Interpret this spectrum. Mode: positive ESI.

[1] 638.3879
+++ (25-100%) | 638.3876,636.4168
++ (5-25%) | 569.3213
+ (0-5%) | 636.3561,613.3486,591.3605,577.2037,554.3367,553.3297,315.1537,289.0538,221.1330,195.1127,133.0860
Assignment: Not annotated. It comes off at 2.9 min.

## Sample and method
Sample origin: Homo sapiens
Acquired on: maXis
Study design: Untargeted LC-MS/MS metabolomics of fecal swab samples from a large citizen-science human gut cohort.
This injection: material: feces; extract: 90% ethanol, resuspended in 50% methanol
Study: AmericanGut3K dataset
Keywords: Fecal
